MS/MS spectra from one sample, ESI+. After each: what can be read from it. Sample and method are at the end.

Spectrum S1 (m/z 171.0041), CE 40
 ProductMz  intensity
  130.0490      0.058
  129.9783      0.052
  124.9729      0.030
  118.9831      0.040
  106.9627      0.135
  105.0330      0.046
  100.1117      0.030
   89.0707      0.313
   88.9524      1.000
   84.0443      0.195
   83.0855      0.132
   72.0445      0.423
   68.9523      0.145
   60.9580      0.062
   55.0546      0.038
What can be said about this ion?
No confident formula. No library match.

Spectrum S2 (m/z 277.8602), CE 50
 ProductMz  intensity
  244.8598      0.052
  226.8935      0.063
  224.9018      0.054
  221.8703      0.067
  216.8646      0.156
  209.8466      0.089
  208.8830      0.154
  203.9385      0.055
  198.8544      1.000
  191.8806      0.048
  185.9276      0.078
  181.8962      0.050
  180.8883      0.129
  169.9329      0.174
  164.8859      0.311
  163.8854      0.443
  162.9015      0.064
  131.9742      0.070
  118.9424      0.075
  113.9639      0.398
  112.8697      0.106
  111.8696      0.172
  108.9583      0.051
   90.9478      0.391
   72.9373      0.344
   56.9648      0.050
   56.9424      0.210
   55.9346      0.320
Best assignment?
Likely inorganic or metal-containing ion. Estimated probability 0.80.

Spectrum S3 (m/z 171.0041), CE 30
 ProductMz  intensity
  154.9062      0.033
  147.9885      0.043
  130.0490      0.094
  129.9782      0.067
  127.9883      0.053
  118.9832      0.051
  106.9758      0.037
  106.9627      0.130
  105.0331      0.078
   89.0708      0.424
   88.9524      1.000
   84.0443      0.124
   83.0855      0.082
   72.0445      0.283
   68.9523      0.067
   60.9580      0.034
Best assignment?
No confident formula. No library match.

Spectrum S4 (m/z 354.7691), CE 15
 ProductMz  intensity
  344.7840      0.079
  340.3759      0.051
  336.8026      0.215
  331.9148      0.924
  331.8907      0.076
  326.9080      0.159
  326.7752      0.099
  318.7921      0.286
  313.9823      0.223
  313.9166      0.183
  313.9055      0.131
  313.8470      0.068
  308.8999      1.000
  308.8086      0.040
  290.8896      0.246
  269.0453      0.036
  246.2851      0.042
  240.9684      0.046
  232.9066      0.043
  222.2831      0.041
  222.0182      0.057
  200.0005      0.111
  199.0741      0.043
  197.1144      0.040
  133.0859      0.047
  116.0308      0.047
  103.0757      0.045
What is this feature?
Likely inorganic or metal-containing ion. Estimated probability 0.65.

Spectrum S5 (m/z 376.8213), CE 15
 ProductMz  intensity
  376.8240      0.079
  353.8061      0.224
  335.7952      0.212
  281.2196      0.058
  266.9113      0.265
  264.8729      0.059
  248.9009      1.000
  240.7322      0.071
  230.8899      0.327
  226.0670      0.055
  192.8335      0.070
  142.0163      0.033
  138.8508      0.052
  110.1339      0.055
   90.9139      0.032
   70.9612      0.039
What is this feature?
Likely inorganic or metal-containing ion. Estimated probability 0.80.

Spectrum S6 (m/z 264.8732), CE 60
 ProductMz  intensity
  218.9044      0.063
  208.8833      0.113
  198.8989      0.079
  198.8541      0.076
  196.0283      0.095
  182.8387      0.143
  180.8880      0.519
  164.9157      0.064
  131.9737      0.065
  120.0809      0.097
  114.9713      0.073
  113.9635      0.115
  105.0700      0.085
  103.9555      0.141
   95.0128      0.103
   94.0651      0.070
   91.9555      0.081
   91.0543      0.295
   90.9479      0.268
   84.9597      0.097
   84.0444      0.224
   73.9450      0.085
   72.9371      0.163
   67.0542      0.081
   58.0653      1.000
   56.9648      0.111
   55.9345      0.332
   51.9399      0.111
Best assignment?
Likely inorganic or metal-containing ion. Estimated probability 0.65.

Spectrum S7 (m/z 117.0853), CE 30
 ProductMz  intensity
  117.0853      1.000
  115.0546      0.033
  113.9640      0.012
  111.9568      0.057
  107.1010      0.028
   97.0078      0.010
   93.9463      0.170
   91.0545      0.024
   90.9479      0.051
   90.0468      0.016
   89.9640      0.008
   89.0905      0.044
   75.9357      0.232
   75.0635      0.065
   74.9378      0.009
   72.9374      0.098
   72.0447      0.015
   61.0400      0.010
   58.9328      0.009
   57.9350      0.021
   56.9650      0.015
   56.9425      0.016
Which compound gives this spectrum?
Mass differences fit CO to 89.0905. No confident formula. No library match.

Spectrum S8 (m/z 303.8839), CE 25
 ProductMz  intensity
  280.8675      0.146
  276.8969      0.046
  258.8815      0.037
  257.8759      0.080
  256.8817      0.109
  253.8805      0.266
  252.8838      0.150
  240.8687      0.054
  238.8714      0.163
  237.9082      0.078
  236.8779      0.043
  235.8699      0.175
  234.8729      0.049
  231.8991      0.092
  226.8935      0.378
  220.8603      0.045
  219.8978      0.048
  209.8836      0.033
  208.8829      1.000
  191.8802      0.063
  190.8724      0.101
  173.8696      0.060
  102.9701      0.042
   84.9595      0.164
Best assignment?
Likely inorganic or metal-containing ion. Estimated probability 0.80.

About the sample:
Source given for the study: Homo sapiens
Data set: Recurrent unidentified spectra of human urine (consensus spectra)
